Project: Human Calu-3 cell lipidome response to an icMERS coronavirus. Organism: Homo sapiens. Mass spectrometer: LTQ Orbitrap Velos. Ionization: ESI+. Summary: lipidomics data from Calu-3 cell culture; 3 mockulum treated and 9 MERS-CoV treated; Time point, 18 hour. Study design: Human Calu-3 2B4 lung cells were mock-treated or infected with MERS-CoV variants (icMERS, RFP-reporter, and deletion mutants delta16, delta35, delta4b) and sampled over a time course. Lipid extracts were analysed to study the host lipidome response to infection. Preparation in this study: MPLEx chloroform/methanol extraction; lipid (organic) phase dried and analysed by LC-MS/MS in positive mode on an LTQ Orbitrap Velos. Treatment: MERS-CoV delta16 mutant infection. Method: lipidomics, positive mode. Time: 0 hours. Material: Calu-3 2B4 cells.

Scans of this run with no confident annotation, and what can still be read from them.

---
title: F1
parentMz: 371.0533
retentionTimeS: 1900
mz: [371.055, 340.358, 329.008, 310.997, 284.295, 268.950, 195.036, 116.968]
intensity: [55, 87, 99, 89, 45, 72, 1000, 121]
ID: Likely metal adduct ion. A better scan would help confirm this.

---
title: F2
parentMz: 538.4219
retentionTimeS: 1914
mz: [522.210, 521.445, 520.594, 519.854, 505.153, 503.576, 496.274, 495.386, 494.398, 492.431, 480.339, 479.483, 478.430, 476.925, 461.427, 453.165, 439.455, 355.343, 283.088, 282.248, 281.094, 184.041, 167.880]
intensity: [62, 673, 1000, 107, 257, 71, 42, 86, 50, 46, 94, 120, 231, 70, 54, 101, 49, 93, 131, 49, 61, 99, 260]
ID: Ion formula C28H61NO6P+; adduct and structure open. A better scan would help confirm this.

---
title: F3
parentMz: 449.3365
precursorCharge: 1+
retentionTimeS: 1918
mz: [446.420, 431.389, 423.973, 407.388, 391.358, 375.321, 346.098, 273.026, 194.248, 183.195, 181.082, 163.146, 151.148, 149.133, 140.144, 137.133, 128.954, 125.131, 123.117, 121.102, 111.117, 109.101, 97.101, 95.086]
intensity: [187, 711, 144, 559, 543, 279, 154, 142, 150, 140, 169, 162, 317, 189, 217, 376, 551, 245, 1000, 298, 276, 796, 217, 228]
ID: Ion formula probably C26H45N2O4+. A better scan would help confirm this.

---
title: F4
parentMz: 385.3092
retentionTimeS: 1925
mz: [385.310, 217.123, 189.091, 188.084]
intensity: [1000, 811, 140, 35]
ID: Ion formula probably C26H41O2+. The call may need more than this one scan.
Peak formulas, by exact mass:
  189.091 C12H13O2+
  217.123 C14H17O2+
  385.310 C26H41O2+ (precursor)

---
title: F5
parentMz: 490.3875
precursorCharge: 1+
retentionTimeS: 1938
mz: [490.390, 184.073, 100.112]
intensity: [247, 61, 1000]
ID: Ion formula probably C30H52NO4+. A better scan would help confirm this.

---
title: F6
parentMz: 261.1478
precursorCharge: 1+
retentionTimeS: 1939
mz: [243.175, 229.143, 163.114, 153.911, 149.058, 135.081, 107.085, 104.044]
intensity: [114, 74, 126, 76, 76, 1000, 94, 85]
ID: Ion formula probably C16H21O3+. A better scan would help confirm this.
Peak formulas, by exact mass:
  135.081 C9H11O+

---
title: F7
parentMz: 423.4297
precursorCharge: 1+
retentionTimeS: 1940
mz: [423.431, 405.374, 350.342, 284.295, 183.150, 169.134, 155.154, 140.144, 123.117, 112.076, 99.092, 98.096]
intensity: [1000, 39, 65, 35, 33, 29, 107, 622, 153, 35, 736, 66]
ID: [M+H]+ of C27H54N2O; a weak lead is N-(2,2,6,6-tetramethylpiperidin-4-yl)octadecanamide, CCCCCCCCCCCCCCCCCC(=O)NC1CC(C)(C)NC(C)(C)C1 or something close to it.
Peak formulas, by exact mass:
  98.096 C6H12N+
  99.092 C5H11N2+
  112.076 C6H10NO+
  123.117 C9H15+
  140.144 C9H18N+
  155.154 C9H19N2+
  169.134 C9H17N2O+
  183.150 C10H19N2O+
  284.295 C18H38NO+
  350.342 C23H44NO+ loss of C4H11N
  423.431 C27H55N2O+ (precursor)
Candidates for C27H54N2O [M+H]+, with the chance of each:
  N-(2,2,6,6-tetramethylpiperidin-4-yl)octadecanamide, CCCCCCCCCCCCCCCCCC(=O)NC1CC(C)(C)NC(C)(C)C1, p=0.65
  other, p=0.35

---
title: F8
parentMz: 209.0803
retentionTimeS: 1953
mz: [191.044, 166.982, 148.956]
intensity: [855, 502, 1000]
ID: Ion formula probably C11H13O4+. A better scan would help confirm this. Much of the strong signal is not assigned to this ion.

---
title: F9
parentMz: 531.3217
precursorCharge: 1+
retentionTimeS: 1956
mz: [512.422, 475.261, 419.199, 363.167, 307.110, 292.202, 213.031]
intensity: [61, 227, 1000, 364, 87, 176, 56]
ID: Ion formula probably C31H48O5P+.
Peak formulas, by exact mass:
  213.031 C9H10O4P+
  307.110 C16H20O4P+
  419.199 C23H32O5P+
  475.261 C27H40O5P+ loss of C4H8

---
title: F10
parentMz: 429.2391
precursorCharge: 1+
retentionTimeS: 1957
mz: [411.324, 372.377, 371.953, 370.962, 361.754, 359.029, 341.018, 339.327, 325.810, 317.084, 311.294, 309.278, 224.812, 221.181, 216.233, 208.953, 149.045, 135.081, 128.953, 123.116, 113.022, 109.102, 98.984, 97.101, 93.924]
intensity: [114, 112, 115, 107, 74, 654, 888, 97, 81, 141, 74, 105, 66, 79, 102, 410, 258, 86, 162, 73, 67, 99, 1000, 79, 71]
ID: Likely siloxane background ion.

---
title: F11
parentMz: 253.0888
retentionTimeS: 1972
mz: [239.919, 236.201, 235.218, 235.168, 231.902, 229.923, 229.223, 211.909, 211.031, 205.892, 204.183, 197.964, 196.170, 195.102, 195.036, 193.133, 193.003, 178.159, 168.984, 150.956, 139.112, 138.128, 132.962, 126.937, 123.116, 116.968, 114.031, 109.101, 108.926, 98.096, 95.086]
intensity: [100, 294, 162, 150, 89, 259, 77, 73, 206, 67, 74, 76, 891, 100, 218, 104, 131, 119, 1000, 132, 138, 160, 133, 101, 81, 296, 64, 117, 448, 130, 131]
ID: Low-mass fragments fit 139.112 C9H15O+, 123.116 C9H15+, 109.101 C8H13+, 95.086 C7H11+. Formula: undetermined. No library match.

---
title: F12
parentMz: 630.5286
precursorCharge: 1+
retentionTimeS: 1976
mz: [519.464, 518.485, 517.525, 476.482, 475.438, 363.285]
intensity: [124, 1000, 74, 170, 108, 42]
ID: Likely inorganic or metal-containing ion. A better scan would help confirm this.

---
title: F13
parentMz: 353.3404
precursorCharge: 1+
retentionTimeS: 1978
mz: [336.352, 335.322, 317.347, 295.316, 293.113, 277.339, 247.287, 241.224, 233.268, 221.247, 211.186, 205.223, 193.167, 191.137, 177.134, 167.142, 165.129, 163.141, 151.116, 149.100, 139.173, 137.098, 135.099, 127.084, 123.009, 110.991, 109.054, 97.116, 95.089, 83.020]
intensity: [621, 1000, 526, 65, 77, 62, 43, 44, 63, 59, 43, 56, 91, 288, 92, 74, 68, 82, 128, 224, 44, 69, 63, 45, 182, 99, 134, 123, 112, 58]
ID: Ion formula C23H45O2+; adduct and structure open. A better scan would help confirm this. Much of the strong signal is not assigned to this ion.

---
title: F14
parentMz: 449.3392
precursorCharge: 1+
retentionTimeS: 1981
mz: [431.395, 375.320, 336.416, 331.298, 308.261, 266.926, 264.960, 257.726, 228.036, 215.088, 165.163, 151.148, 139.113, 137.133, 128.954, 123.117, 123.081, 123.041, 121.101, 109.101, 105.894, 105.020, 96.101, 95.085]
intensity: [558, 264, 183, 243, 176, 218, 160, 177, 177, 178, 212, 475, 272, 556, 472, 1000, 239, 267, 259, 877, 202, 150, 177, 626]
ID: Low-mass fragments fit 165.163 C12H21+, 151.148 C11H19+, 137.133 C10H17+, 123.117 C9H15+, 123.081 C8H11O+, 121.101 C9H13+, 109.101 C8H13+, 95.085 C7H11+. Formula candidates: C31H45O2+, score 0.42. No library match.

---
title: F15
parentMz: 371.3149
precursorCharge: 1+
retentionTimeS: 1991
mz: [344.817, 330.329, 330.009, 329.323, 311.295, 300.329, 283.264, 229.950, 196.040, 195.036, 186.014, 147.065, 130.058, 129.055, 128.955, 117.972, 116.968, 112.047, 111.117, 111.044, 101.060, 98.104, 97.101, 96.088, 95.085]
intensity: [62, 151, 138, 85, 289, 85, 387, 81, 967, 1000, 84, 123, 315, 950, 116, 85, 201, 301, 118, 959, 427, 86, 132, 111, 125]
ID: Ion formula probably C22H43O4+.
Peak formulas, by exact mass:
  95.085 C7H11+
  97.101 C7H13+
  101.060 C5H9O2+
  111.044 C6H7O2+
  111.117 C8H15+
  129.055 C6H9O3+
  147.065 C6H11O4+
  283.264 C18H35O2+ loss of C4H8O2
  311.295 C20H39O2+ loss of C2H4O2

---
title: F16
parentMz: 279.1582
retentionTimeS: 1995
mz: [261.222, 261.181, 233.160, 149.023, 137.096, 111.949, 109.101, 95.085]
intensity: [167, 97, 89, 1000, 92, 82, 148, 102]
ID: C16H23O4+; most likely C16H22O4 as [M+H]+. No structure assigned. Class: Benzene and substituted derivatives.
Peak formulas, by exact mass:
  95.085 C7H11+
  109.101 C8H13+
  137.096 C9H13O+
  149.023 C8H5O3+
Candidates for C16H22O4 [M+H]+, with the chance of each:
  Dibutyl phthalate, CCCCOC(=O)c1ccccc1C(=O)OCCCC, p=0.30
  Diisobutyl phthalate, CC(C)COC(=O)c1ccccc1C(=O)OCC(C)C, p=0.07
  MEHP, CCCCC(CC)COC(=O)c1ccccc1C(=O)O, p=0.05
  other, p=0.58
